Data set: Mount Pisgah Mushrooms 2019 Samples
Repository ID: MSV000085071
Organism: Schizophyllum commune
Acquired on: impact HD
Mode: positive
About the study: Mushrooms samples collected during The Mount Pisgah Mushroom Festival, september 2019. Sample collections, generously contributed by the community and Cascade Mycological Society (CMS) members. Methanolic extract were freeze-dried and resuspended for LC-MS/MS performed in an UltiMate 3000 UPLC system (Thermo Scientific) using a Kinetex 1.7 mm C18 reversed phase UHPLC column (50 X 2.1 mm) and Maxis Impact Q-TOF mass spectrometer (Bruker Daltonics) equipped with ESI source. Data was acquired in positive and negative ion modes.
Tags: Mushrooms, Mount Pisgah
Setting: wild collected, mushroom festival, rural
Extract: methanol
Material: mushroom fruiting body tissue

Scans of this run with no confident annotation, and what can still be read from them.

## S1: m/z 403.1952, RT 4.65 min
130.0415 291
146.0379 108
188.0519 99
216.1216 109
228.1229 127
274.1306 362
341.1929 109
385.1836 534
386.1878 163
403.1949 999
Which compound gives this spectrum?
Neutral losses: H2O to 385.1836. No confident formula. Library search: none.

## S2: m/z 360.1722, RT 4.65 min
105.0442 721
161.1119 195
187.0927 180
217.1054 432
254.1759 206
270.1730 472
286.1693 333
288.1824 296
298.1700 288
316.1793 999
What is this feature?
Low-mass fragments fit 105.0442 C6H5N2+. No confident formula. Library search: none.

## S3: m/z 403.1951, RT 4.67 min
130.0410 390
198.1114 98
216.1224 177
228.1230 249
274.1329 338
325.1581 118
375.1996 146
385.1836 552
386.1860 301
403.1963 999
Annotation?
Neutral losses: H2O to 385.1836, CO to 375.1996. No confident formula. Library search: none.

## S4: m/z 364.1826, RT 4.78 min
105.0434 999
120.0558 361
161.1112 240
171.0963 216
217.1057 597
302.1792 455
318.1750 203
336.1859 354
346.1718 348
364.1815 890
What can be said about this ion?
Neutral losses: H2O to 346.1718, CO to 336.1859, CH2O2 to 318.1750. No confident formula. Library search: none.

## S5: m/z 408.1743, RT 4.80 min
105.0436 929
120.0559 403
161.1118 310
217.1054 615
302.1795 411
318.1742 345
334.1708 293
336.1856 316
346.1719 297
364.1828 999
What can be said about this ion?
Neutral losses: CO2 to 364.1828. No confident formula. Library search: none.

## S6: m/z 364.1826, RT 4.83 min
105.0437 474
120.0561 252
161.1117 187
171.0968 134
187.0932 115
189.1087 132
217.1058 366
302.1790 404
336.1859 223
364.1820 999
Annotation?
Neutral losses: CO to 336.1859. No confident formula. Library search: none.

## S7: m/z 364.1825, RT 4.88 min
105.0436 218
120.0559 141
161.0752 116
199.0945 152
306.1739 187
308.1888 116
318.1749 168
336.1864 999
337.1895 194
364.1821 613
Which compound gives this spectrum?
Neutral losses: CO to 336.1864, CH2O2 to 318.1749. No confident formula. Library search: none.

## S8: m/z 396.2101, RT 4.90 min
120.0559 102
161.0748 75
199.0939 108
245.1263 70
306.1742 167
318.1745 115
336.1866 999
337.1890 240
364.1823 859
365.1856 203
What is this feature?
Neutral losses: CH4O to 364.1823, C2H4O2 to 336.1866. No confident formula. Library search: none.

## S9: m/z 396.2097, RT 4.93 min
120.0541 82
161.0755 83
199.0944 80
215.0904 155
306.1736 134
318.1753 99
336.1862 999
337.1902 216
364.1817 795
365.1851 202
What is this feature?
Neutral losses: CH4O to 364.1817, C2H4O2 to 336.1862. No confident formula. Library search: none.

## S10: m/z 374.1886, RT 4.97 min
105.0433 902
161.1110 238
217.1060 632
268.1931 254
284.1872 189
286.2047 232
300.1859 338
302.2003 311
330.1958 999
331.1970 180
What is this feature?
Tentative composition C20H25FN3O3+.

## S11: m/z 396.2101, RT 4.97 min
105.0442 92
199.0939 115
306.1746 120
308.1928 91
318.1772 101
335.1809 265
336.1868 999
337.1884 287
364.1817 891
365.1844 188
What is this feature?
Neutral losses: CH4O to 364.1817, C2H4O2 to 336.1868. Low-mass fragments fit 105.0442 C6H5N2+. No confident formula. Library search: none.

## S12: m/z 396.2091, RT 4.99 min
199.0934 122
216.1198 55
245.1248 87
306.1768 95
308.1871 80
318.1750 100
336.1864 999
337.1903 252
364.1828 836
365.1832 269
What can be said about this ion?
Neutral losses: CH4O to 364.1828, C2H4O2 to 336.1864. No confident formula. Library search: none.

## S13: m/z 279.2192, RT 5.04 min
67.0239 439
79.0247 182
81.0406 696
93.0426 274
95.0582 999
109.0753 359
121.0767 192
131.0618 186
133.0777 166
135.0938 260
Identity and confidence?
Low-mass fragments fit 109.0753 C6H9N2+. No confident formula. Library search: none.

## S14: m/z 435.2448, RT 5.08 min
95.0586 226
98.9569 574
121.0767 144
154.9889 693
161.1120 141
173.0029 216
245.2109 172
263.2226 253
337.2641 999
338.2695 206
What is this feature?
No confident formula. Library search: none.

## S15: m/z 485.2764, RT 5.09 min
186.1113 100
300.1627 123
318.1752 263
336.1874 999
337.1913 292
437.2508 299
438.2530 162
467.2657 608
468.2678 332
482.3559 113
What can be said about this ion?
Neutral losses: H2O to 467.2657. No confident formula. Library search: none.

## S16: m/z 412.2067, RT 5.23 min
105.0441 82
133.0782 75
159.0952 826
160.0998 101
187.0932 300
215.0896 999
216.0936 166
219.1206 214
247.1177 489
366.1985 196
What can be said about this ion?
Likely formula C23H29N3O2S ([M+H]+, ion C23H30N3O2S+). Confidence 0.77.
Peak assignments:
366.1985: C22H28N3S+ (CH2O2 lost)
219.1206: C14H19S+
215.0896: C14H15S+
159.0952: C7H15N2S+
105.0441: C6H5N2+

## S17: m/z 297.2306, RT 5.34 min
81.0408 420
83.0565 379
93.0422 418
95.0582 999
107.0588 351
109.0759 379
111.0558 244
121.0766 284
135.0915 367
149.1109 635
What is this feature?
Low-mass fragments fit 135.0915 C8H11N2+, 111.0558 C5H7N2O+, 109.0759 C6H9N2+. No confident formula. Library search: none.

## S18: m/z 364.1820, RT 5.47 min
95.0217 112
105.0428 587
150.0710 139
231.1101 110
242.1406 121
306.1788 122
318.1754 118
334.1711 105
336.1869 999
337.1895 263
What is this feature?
Neutral losses: CO to 336.1869, CH2O to 334.1711, CH2O2 to 318.1754. No confident formula. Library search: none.

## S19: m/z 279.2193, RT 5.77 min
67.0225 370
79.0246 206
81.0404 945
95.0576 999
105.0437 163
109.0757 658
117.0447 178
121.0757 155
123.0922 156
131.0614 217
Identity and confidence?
Low-mass fragments fit 123.0922 C7H11N2+, 121.0757 C7H9N2+, 109.0757 C6H9N2+. No confident formula. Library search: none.

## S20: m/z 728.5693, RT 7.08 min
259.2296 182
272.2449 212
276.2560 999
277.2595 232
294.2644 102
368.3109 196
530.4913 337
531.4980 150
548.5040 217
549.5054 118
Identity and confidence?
Tentative composition C41H78NO9+. A better scan would help confirm this.

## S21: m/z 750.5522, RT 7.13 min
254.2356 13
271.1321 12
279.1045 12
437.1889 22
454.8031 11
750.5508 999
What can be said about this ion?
Tentative composition C43H76NO9+. A better scan would help confirm this.

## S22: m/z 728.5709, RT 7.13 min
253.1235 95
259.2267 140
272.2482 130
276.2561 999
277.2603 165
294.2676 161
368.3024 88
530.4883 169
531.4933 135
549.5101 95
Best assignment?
Tentative composition C41H78NO9+. A better scan would help confirm this.

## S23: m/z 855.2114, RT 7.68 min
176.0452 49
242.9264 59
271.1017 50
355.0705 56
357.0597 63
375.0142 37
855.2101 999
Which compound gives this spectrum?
Tentative composition C42H40NaO18+. A better scan would help confirm this. Confidence 0.88.
Peak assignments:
855.2101: precursor
355.0705: C8H19O15+
271.1017: C9H19O9+
176.0452: C8H9NaO3+•

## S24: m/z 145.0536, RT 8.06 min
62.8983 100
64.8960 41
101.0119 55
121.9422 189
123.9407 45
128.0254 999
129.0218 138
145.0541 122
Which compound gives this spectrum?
Tentative formulas, best first: C6H10ClN2+, score 0.10. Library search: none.

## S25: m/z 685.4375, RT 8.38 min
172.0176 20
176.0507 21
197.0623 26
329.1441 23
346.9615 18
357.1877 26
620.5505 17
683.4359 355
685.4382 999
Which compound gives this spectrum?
Tentative composition C42H63NaO4P+. Another ion of the same compound would help confirm this.

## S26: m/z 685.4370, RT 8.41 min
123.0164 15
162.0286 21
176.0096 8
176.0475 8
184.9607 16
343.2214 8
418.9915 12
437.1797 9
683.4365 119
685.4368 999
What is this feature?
Tentative composition C42H63NaO4P+. Another ion of the same compound would help confirm this.

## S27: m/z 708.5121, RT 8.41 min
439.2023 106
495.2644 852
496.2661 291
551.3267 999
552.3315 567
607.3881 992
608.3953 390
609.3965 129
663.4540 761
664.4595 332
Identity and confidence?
Neutral losses: C2H7N to 663.4540. Tentative formulas, best first: C37H76NO7P2+, score 0.19. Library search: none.

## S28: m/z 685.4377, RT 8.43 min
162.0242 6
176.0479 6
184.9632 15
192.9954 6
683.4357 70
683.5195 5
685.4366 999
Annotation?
The ion is C42H63NaO4P+. Another ion of the same compound would help confirm this.

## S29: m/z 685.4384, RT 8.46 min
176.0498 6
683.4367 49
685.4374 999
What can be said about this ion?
The ion is C42H63NaO4P+. Another ion of the same compound would help confirm this.

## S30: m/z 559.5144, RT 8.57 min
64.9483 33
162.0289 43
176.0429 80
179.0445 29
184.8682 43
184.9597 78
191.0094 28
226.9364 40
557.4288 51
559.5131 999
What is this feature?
Reads as inorganic or metal-containing ion. A better scan would help confirm this. Confidence 0.75.
